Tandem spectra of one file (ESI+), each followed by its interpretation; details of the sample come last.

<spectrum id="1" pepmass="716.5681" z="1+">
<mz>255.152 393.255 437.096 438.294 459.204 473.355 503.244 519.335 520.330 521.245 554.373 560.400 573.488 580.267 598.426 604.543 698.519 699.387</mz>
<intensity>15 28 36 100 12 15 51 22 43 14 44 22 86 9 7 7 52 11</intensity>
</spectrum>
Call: Ion formula probably C40H78NO9+. A better scan would help confirm this. Much of the strong signal is not assigned to this ion. Eluted at 48.6 min. CE 35.

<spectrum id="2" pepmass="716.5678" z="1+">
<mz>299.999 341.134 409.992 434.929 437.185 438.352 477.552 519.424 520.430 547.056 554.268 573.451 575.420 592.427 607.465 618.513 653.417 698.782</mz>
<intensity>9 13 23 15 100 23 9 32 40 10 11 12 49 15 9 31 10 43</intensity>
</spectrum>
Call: Ion formula probably C40H78NO9+. A better scan would help confirm this. Much of the strong signal is not assigned to this ion. Eluted at 48.6 min. CE 35.

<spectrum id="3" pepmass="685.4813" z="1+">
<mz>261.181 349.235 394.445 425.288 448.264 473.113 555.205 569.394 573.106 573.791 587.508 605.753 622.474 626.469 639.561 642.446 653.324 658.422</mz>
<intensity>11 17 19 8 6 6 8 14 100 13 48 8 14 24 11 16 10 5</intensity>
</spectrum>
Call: Ion formula probably C38H70O8P+. Much of the strong signal is not assigned to this ion. Eluted at 48.5 min. CE 35.

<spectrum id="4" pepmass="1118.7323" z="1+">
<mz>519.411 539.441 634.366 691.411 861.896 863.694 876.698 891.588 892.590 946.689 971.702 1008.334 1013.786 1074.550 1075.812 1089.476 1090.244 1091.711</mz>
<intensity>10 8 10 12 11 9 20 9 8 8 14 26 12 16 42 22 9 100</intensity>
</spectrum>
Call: Ion formula probably C60H96N9O11+. This ion alone may not settle the call. Eluted at 48.4 min. CE 35.

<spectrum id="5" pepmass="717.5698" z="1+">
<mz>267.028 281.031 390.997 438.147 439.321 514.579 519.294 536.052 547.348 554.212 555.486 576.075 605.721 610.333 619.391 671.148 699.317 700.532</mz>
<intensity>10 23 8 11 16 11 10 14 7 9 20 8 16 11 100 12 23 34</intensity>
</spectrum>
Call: Ion formula probably C40H78NO9+. What was isolated is the M+1 isotope of that ion. Eluted at 48.5 min. CE 35.

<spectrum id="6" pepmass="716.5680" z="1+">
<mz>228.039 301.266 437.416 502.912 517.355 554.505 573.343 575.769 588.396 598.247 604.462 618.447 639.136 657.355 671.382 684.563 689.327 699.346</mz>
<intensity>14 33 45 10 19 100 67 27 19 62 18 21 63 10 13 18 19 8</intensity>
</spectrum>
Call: Ion formula probably C40H78NO9+. A better scan would help confirm this. Much of the strong signal is not assigned to this ion. Eluted at 48.5 min. CE 35.

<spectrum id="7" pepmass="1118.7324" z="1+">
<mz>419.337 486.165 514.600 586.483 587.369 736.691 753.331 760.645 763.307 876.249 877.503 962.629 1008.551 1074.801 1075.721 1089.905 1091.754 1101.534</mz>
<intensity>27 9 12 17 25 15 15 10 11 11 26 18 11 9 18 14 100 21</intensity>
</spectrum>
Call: Ion formula probably C60H96N9O11+. This ion alone may not settle the call. Much of the strong signal is not assigned to this ion. Eluted at 48.7 min. CE 35.

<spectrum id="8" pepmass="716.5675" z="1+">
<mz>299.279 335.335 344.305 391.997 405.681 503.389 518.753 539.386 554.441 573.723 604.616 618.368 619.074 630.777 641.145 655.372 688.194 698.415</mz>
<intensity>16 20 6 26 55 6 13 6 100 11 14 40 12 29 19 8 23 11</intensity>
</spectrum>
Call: Ion formula probably C40H78NO9+. A better scan would help confirm this. Much of the strong signal is not assigned to this ion. Eluted at 48.5 min. CE 35.

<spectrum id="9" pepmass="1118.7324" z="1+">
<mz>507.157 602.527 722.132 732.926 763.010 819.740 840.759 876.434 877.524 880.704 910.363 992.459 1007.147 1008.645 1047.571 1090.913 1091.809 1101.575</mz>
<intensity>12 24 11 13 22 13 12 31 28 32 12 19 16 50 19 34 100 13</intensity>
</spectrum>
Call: Ion formula probably C60H96N9O11+. This ion alone may not settle the call. Much of the strong signal is not assigned to this ion. Eluted at 48.6 min. CE 35.

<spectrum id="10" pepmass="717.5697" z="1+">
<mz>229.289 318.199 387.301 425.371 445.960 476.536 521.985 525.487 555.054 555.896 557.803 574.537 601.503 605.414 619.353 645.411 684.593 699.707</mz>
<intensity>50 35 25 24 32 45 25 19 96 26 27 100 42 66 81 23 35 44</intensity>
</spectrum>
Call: Ion formula probably C40H78NO9+. What was isolated is the M+1 isotope of that ion. Eluted at 48.5 min. CE 35.

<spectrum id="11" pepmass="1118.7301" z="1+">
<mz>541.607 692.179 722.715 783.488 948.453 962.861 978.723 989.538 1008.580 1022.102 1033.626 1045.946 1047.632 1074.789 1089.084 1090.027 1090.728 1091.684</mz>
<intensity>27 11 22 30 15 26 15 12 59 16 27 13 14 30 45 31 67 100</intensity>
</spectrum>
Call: Ion formula probably C60H96N9O11+. This ion alone may not settle the call. Much of the strong signal is not assigned to this ion. Eluted at 48.5 min. CE 35.

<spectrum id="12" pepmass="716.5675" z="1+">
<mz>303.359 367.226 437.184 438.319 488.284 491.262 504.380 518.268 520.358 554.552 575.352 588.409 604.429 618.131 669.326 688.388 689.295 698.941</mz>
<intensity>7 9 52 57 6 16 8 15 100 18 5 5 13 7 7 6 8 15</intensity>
<label>"" "C24H31O3+" "" "" "" "" "" "" "" "C35H72NO3+" "" "C31H58NO9+" "" "" "" "" "" ""</label>
</spectrum>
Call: Ion formula probably C40H78NO9+. A better scan would help confirm this. Eluted at 48.6 min. CE 35.

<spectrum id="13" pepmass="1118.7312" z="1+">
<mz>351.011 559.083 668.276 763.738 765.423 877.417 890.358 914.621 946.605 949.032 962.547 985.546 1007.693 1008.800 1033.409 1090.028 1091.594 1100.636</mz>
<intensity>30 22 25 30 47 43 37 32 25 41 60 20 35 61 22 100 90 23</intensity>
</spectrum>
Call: Ion formula probably C60H96N9O11+. This ion alone may not settle the call. Much of the strong signal is not assigned to this ion. Eluted at 48.5 min. CE 35.

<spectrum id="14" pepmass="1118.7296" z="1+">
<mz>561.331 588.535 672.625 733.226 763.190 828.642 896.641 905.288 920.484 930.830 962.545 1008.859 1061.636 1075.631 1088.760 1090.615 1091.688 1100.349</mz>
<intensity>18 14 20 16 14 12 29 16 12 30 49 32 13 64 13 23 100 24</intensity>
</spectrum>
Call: Ion formula probably C60H96N9O11+. This ion alone may not settle the call. Much of the strong signal is not assigned to this ion. Eluted at 48.6 min. CE 35.

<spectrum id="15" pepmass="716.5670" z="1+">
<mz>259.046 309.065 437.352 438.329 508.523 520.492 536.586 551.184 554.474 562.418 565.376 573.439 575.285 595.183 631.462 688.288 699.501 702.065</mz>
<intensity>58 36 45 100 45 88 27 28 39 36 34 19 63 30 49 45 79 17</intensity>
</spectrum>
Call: Ion formula probably C40H78NO9+. A better scan would help confirm this. Much of the strong signal is not assigned to this ion. Eluted at 48.5 min. CE 35.

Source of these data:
Organism listed for the study: Brassica oleracea var. capitata
Instrument: LTQ-FT (Thermo Fisher Scientific)
Sample metadata: organism: Brassica oleracea var. capitata; tissue: leaf; cultivar: Kinkei201gou
Title: Comparison of leaf metabolites among cabbage varieties
Repository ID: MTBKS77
